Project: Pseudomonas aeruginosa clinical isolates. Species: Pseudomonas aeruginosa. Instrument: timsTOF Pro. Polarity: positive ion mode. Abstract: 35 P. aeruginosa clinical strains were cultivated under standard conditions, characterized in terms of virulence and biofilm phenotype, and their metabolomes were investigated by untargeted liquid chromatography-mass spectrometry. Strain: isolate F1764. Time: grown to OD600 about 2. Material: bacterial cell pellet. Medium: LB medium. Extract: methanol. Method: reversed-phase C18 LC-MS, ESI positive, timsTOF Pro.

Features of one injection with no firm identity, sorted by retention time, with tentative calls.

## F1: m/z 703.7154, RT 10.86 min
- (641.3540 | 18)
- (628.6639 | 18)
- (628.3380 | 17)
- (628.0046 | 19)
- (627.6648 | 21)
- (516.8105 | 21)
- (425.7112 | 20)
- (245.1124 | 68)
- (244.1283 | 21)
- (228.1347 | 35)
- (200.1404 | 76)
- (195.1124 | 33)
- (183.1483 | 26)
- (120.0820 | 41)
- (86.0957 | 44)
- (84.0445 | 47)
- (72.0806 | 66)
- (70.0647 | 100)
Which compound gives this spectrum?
Fragments with one fitting formula: 86.0957 C5H12N+, 84.0445 C4H6NO+, 72.0806 C4H10N+, 70.0647 C4H8N+. Commonly read as 86.0957 (leucine or isoleucine immonium), 84.0445 (glutamate or glutamine fragment), 70.0647 (proline immonium), though other structures fit.

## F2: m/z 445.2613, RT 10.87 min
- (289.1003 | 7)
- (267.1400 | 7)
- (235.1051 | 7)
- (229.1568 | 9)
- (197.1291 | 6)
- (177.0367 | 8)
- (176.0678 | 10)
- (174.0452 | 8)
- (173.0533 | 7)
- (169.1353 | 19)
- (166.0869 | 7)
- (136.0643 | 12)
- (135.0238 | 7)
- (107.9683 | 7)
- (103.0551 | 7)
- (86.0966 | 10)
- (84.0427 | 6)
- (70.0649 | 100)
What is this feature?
Fragments with one fitting formula: 103.0551 C8H7+, 86.0966 C5H12N+, 70.0649 C4H8N+. Commonly read as 70.0649 (proline immonium), though other structures fit.

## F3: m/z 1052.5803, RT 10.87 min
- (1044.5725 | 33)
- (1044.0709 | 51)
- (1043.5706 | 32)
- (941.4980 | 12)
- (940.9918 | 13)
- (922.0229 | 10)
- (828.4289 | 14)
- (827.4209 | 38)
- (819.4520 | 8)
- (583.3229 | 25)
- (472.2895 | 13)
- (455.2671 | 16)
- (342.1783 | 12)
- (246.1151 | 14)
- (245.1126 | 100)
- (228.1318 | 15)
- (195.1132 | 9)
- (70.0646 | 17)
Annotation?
Fragments with one fitting formula: 70.0646 C4H8N+. Commonly read as 70.0646 (proline immonium), though other structures fit.

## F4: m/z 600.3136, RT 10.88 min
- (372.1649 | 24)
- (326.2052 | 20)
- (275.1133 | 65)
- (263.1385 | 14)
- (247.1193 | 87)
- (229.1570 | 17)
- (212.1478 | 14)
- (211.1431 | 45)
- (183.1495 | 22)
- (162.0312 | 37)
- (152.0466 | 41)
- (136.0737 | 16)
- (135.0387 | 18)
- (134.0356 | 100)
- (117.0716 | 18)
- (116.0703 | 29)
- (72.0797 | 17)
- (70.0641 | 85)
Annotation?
Fragments with one fitting formula: 116.0703 C5H10NO2+.

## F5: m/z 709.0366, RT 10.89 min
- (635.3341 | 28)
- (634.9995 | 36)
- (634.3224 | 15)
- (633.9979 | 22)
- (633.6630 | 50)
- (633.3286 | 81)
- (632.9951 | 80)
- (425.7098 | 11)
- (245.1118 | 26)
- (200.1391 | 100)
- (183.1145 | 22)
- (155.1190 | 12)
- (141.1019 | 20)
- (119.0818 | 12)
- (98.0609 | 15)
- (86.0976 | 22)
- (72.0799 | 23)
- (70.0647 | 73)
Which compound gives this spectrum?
Fragments with one fitting formula: 98.0609 C5H8NO+, 72.0799 C4H10N+, 70.0647 C4H8N+. Commonly read as 70.0647 (proline immonium), though other structures fit.

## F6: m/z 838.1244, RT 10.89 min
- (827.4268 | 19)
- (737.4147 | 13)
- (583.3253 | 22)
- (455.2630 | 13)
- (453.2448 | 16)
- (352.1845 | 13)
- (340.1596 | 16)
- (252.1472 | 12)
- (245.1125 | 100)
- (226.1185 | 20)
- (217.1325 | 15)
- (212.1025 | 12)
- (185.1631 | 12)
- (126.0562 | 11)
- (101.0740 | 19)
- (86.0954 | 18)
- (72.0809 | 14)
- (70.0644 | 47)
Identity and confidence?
Best ion formula, uncertain: C24H39N7O18P3S+. This scan alone may not settle the call.
Peak formulas, by exact mass: 252.1472 C9H23N3O3P+; 72.0809 C4H10N+; 70.0644 C4H8N+

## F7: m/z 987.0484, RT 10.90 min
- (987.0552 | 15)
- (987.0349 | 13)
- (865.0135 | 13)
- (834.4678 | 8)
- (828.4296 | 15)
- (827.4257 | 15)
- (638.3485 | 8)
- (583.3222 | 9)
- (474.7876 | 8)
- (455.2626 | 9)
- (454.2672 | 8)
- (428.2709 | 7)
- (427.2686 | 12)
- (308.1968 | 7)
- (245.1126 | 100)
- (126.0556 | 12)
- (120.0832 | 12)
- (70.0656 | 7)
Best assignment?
Fragments with one fitting formula: 126.0556 C6H8NO2+, 70.0656 C4H8N+.

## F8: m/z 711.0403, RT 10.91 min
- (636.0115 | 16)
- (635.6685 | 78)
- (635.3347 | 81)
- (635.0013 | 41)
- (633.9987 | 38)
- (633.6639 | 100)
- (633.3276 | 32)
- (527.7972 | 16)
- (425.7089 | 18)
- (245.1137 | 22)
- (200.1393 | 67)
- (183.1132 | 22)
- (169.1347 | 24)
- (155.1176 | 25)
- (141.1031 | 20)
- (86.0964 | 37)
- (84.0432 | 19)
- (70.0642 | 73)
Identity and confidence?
Neutral losses: C2H5NO2 to 636.0115. Fragments with one fitting formula: 141.1031 C7H13N2O+, 86.0964 C5H12N+, 70.0642 C4H8N+. Commonly read as 86.0964 (leucine or isoleucine immonium), 70.0642 (proline immonium), though other structures fit.

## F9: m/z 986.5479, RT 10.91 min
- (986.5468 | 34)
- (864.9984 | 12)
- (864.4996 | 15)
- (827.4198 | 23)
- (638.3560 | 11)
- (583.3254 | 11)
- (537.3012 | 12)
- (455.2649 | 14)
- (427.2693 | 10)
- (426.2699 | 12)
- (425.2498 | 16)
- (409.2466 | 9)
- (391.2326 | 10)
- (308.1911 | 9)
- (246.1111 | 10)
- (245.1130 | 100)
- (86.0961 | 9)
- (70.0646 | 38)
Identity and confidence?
Fragments with one fitting formula: 86.0961 C5H12N+, 70.0646 C4H8N+. Commonly read as 70.0646 (proline immonium), though other structures fit.

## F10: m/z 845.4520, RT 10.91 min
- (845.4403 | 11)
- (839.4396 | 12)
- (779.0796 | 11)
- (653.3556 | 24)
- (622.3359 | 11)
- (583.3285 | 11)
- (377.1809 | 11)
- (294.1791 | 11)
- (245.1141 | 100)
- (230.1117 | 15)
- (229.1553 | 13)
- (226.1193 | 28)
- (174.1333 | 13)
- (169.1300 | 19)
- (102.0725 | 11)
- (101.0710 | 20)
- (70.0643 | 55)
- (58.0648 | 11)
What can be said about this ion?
Fragments with one fitting formula: 101.0710 C4H9N2O+, 70.0643 C4H8N+, 58.0648 C3H8N+. Commonly read as 70.0643 (proline immonium), though other structures fit.

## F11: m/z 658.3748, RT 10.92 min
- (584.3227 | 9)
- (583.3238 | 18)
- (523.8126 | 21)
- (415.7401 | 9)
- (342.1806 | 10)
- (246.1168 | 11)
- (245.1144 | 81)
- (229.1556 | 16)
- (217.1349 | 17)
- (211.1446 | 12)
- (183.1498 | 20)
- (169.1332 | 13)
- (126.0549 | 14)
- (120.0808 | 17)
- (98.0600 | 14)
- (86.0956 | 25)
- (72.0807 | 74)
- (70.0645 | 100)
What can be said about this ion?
Fragments with one fitting formula: 120.0808 C8H10N+, 86.0956 C5H12N+, 72.0807 C4H10N+, 70.0645 C4H8N+. Commonly read as 120.0808 (phenylalanine immonium), 86.0956 (leucine or isoleucine immonium), 70.0645 (proline immonium), though other structures fit.

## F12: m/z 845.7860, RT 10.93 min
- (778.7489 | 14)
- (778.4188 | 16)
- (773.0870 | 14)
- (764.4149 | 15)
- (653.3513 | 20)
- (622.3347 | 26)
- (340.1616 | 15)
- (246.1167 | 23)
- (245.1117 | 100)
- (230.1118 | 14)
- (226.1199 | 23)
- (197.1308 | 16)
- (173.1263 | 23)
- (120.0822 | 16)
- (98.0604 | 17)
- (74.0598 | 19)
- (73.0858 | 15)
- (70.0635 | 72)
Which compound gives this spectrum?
Fragments with one fitting formula: 98.0604 C5H8NO+, 74.0598 C3H8NO+.

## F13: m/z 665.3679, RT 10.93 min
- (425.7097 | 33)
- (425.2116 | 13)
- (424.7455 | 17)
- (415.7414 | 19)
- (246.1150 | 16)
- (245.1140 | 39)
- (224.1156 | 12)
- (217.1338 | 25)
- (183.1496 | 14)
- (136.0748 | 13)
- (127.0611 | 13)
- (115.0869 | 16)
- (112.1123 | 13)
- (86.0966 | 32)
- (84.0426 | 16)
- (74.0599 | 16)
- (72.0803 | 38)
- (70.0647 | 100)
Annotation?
Fragments with one fitting formula: 115.0869 C5H11N2O+, 112.1123 C7H14N+, 86.0966 C5H12N+, 74.0599 C3H8NO+, 72.0803 C4H10N+, 70.0647 C4H8N+. Commonly read as 86.0966 (leucine or isoleucine immonium), 70.0647 (proline immonium), though other structures fit.

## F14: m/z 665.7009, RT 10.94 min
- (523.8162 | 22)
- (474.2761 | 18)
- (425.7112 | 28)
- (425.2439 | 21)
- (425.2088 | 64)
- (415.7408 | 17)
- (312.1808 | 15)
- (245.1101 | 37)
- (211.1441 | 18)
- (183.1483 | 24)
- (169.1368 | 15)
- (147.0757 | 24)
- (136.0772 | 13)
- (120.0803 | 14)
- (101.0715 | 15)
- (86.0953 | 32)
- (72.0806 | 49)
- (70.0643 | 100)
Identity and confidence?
Fragments with one fitting formula: 147.0757 C5H11N2O3+, 120.0803 C8H10N+, 101.0715 C4H9N2O+, 72.0806 C4H10N+, 70.0643 C4H8N+. Commonly read as 70.0643 (proline immonium), though other structures fit.

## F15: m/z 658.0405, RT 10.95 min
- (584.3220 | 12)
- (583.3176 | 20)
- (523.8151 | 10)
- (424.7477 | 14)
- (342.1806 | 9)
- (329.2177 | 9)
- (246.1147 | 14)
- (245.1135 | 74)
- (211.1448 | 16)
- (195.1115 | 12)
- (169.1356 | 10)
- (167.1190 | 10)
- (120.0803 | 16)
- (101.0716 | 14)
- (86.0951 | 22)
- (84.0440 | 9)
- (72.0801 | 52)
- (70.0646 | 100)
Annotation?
Fragments with one fitting formula: 120.0803 C8H10N+, 101.0716 C4H9N2O+, 84.0440 C4H6NO+, 72.0801 C4H10N+, 70.0646 C4H8N+. Commonly read as 120.0803 (phenylalanine immonium), 70.0646 (proline immonium), though other structures fit.
